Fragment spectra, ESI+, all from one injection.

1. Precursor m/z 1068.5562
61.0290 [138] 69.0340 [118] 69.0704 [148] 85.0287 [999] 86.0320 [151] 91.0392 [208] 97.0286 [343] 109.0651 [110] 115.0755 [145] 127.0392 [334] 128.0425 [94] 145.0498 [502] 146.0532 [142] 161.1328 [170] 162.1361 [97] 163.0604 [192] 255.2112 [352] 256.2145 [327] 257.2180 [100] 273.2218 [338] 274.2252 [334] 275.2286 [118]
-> Fragments with one fitting formula: 163.0604 C6H11O5+, 161.1328 C12H17+, 145.0498 C6H9O4+, 127.0392 C6H7O3+, 115.0755 C6H11O2+, 109.0651 C7H9O+, 97.0286 C5H5O2+, 91.0392 C3H7O3+, 85.0287 C4H5O2+, 69.0704 C5H9+, 69.0340 C4H5O+, 61.0290 C2H5O2+. Eluted at 417 s.

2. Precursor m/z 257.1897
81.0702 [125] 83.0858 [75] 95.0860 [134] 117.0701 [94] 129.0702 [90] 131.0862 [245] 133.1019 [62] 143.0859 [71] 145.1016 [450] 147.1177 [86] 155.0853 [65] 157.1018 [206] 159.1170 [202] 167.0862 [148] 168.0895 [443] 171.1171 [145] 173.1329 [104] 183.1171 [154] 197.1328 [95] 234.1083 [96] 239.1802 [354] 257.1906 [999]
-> Tentative composition C18H25O+. Possibly formed in the source. Eluted at 468 s.
Peaks: 81.0702 C6H9+ | 83.0858 C6H11+ | 95.0860 C7H11+ | 117.0701 C9H9+ | 129.0702 C10H9+ | 131.0862 C10H11+ | 133.1019 C10H13+ | 143.0859 C11H11+ | 145.1016 C11H13+ | 147.1177 C11H15+ | 155.0853 C12H11+ | 157.1018 C12H13+ | 159.1170 C12H15+ loss of C6H10O | 171.1171 C13H15+ loss of C5H10O | 173.1329 C13H17+ loss of C5H8O | 183.1171 C14H15+ loss of C4H10O | 197.1328 C15H17+ loss of C3H8O | 239.1802 C18H23+ loss of H2O | 257.1906 C18H25O+ precursor

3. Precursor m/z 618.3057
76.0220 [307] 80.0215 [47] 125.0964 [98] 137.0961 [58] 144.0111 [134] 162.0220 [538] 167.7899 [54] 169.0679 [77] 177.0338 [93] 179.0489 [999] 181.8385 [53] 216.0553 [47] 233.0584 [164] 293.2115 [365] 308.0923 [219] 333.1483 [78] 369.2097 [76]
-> Likely formula C28H47N3O10S ([M+H]+, ion C28H48N3O10S+). Eluted at 472 s.
Peaks: 76.0220 C2H6NS+ | 125.0964 C8H13O+ | 137.0961 C9H13O+ | 144.0111 C5H6NO2S+ | 162.0220 C5H8NO3S+ | 169.0679 C9H13OS+ | 293.2115 C18H29O3+ | 369.2097 C20H33O4S+

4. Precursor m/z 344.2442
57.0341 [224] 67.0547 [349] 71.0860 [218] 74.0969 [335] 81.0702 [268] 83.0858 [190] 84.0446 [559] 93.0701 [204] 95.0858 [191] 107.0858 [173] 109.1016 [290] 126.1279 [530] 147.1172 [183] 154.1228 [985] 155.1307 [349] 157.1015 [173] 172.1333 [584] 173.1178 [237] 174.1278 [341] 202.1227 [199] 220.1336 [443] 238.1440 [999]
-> Tentative composition C18H34NO5+. Another ion of the same compound would help confirm this. Eluted at 484 s.
Peaks: 57.0341 C3H5O+ | 67.0547 C5H7+ | 71.0860 C5H11+ | 81.0702 C6H9+ | 83.0858 C6H11+ | 93.0701 C7H9+ | 95.0858 C7H11+ | 107.0858 C8H11+ | 109.1016 C8H13+ | 147.1172 C11H15+ | 154.1228 C9H16NO+ | 157.1015 C12H13+ | 172.1333 C9H18NO2+ | 173.1178 C9H17O3+ | 174.1278 C12H16N+

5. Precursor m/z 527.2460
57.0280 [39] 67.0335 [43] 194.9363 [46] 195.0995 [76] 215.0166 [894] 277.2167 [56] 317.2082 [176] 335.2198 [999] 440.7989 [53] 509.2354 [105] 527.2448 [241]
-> Mass differences fit H2O to 509.2354. Candidate ion formulas, none certain: C24H40NaO11+ (score 0.58, explains 79%); C28H40NaO6S+ (score 0.15, explains 84%). Top candidate: [M+Na]+ of C24H40O11. Assuming C24H40NaO11+: fragments: 509.2354 C24H38NaO10+, 335.2198 C18H32NaO4+, 317.2082 C18H30NaO3+, 277.2167 C18H29O2+, 215.0166 C6H8NaO7+, 195.0995 C9H16NaO3+. Eluted at 506 s.

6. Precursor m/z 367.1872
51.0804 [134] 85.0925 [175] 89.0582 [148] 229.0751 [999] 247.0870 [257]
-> Tentative composition C18H32KO5+. Another ion of the same compound would help confirm this. Eluted at 525 s.

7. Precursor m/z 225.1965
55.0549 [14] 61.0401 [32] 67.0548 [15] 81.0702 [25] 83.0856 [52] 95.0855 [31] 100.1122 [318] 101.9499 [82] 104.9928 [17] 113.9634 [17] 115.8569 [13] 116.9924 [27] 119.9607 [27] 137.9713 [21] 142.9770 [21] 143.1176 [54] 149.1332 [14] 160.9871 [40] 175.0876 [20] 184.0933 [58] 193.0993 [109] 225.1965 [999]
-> Tentatively Dicyclohexylurea, O=C(NC1CCCCC1)NC1CCCCC1 (C13H24N2O, [M+H]+). Eluted at 544 s.
Ranked candidates for C13H24N2O [M+H]+: 0.58 Dicyclohexylurea, O=C(NC1CCCCC1)NC1CCCCC1 | 0.42 something else
Peaks: 55.0549 C4H7+ | 67.0548 C5H7+ | 81.0702 C6H9+ | 83.0856 C6H11+ | 95.0855 C7H11+ | 100.1122 C6H14N+ | 143.1176 C7H15N2O+ loss of C6H10 | 149.1332 C11H17+ loss of C2H8N2O | 225.1965 C13H25N2O+ precursor

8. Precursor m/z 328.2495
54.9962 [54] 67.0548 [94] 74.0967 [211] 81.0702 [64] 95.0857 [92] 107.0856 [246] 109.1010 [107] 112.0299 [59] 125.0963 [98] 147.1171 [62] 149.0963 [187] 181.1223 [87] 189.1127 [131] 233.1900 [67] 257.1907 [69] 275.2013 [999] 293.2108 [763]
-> Tentative composition C18H34NO4+. Eluted at 545 s.
Peaks: 67.0548 C5H7+ | 74.0967 C4H12N+ | 81.0702 C6H9+ | 95.0857 C7H11+ | 107.0856 C8H11+ | 109.1010 C8H13+ | 125.0963 C8H13O+ | 147.1171 C11H15+ | 149.0963 C10H13O+ | 181.1223 C11H17O2+ | 189.1127 C9H17O4+ | 233.1900 C16H25O+ loss of C2H9NO3 | 257.1907 C18H25O+ loss of H9NO3 | 275.2013 C18H27O2+ loss of 2 H2O + NH3 | 293.2108 C18H29O3+ loss of H2O + NH3

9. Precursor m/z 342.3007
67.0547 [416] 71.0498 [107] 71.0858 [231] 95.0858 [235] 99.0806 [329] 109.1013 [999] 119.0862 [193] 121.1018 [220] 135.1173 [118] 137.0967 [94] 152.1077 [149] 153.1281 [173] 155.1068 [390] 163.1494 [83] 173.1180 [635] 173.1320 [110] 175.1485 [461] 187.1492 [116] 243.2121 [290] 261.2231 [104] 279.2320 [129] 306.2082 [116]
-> Tentative composition C20H40NO3+. Eluted at 575 s.
Peaks: 67.0547 C5H7+ | 71.0498 C4H7O+ | 71.0858 C5H11+ | 95.0858 C7H11+ | 99.0806 C6H11O+ | 109.1013 C8H13+ | 119.0862 C9H11+ | 121.1018 C9H13+ | 135.1173 C10H15+ | 137.0967 C9H13O+ | 152.1077 C9H14NO+ | 153.1281 C10H17O+ | 155.1068 C9H15O2+ | 163.1494 C12H19+ | 173.1180 C9H17O3+ | 173.1320 C13H17+ | 175.1485 C13H19+ | 187.1492 C14H19+ | 243.2121 C18H27+ loss of C2H13NO3 | 279.2320 C18H31O2+ loss of C2H9NO

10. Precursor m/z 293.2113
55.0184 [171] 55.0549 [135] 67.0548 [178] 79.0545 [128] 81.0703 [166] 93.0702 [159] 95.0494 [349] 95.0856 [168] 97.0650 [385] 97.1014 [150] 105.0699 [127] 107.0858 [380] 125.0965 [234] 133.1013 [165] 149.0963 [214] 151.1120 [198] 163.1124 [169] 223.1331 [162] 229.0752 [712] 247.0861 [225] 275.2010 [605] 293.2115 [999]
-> Ion formula C18H29O3+; adduct and structure open. Eluted at 582 s.
Peaks: 55.0184 C3H3O+ | 55.0549 C4H7+ | 67.0548 C5H7+ | 79.0545 C6H7+ | 81.0703 C6H9+ | 93.0702 C7H9+ | 95.0494 C6H7O+ | 95.0856 C7H11+ | 97.0650 C6H9O+ | 97.1014 C7H13+ | 105.0699 C8H9+ | 107.0858 C8H11+ | 125.0965 C8H13O+ | 133.1013 C10H13+ | 149.0963 C10H13O+ | 151.1120 C10H15O+ | 163.1124 C11H15O+ | 223.1331 C13H19O3+ loss of C5H10 | 275.2010 C18H27O2+ loss of H2O | 293.2115 C18H29O3+ precursor

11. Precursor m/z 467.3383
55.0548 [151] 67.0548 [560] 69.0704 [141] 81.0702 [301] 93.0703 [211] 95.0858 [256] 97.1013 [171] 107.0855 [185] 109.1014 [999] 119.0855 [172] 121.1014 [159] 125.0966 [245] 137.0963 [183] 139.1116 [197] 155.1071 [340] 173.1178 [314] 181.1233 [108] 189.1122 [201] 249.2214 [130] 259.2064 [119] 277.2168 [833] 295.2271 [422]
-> Tentative composition C27H47O6+. Eluted at 627 s.
Peaks: 55.0548 C4H7+ | 67.0548 C5H7+ | 69.0704 C5H9+ | 81.0702 C6H9+ | 93.0703 C7H9+ | 95.0858 C7H11+ | 97.1013 C7H13+ | 107.0855 C8H11+ | 109.1014 C8H13+ | 119.0855 C9H11+ | 121.1014 C9H13+ | 125.0966 C8H13O+ | 137.0963 C9H13O+ | 139.1116 C9H15O+ | 155.1071 C9H15O2+ | 173.1178 C9H17O3+ | 181.1233 C11H17O2+ | 189.1122 C9H17O4+ | 249.2214 C17H29O+ | 259.2064 C18H27O+ | 277.2168 C18H29O2+ | 295.2271 C18H31O3+

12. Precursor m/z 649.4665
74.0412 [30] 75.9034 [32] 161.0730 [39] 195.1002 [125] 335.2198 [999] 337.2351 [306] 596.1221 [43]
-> Candidate ion formulas, none certain: C36H66NaO8+ (score 0.45, explains 72%). Eluted at 629 s.

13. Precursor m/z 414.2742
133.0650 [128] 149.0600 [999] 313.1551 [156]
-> Candidate ion formulas, none certain: C24H36N3O3+ (score 0.08, explains 94%). Eluted at 635 s.

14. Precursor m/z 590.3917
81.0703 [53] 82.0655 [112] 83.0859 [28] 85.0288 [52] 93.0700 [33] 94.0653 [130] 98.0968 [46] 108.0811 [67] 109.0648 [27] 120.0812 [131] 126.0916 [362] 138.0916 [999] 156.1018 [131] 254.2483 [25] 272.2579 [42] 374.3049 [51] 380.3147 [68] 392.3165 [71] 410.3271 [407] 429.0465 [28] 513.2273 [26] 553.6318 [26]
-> Mass differences fit C6H12O6 to 410.3271. Candidate ion formulas, none certain: C30H56NO10+ (score 0.53, explains 87%). Assuming C30H56NO10+: fragment formulas: 410.3271 C24H44NO4+, 392.3165 C24H42NO3+, 272.2579 C16H34NO2+, 156.1018 C8H14NO2+, 85.0288 C4H5O2+, 81.0703 C6H9+. Eluted at 646 s.

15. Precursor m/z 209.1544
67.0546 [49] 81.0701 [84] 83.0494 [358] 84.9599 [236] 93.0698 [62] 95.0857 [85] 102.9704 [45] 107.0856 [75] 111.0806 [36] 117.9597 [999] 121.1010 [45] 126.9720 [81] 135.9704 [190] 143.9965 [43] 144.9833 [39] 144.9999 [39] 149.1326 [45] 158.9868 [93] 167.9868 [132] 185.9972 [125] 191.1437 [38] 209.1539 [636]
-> Tentative composition C13H21O2+. Much of the strong signal is not assigned to this ion. Eluted at 660 s.

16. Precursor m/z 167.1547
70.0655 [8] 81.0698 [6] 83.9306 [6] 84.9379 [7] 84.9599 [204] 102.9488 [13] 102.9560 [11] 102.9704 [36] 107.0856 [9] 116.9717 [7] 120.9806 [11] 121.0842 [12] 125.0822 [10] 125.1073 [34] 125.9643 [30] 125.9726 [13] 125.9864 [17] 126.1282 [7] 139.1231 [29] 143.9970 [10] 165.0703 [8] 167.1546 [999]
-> Tentative composition C10H19N2+. This spectrum alone may not be enough to confirm it. Eluted at 661 s.

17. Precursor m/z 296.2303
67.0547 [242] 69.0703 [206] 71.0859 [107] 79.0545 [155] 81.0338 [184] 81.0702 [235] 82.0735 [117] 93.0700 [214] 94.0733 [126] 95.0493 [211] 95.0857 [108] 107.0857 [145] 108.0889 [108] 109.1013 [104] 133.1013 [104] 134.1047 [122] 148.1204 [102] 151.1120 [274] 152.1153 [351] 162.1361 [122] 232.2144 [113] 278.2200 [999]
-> Ion formula C18H31O3+; adduct and structure open. What was isolated is the M+1 isotope of that ion. Eluted at 672 s.

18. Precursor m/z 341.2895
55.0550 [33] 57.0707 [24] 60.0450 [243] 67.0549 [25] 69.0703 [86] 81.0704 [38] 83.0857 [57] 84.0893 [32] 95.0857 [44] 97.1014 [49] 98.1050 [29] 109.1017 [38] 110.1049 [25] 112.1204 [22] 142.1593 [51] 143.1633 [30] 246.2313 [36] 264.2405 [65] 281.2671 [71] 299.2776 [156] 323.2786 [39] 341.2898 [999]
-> Tentative composition C20H38NO3+. What was isolated is the M+1 isotope of that ion. Eluted at 695 s.

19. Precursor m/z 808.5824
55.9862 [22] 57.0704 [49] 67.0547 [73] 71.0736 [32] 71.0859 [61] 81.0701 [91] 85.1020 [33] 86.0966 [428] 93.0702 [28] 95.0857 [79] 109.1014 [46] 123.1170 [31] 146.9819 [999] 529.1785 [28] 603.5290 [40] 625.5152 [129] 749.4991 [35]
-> Likely formula C44H84NO8P ([M+Na]+, ion C44H84NNaO8P+). Class: Glycerophospholipids. Eluted at 713 s.
Peaks: 57.0704 C4H9+ | 67.0547 C5H7+ | 71.0859 C5H11+ | 81.0701 C6H9+ | 86.0966 C5H12N+ | 95.0857 C7H11+ | 109.1014 C8H13+ | 146.9819 C2H5NaO4P+

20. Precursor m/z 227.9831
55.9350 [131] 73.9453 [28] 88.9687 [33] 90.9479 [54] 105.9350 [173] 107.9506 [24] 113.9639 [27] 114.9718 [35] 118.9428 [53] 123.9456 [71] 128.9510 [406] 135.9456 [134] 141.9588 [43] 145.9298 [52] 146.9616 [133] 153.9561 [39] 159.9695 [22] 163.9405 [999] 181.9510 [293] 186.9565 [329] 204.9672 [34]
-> Likely inorganic or metal-containing ion. Eluted at 900 s.

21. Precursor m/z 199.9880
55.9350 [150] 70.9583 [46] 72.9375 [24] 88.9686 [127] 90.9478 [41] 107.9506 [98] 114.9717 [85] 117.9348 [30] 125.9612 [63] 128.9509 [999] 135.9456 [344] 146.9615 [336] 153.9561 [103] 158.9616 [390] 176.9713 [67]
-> Likely inorganic or metal-containing ion. Eluted at 900 s.

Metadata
MS platform: Q Exactive
Study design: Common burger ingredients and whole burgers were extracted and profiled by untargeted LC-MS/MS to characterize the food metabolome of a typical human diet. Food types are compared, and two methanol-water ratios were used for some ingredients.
Extract: methanol-water 1:1
Method: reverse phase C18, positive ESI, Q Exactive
Material: Tomato
Data set: Burger ingredients common human diet
Repository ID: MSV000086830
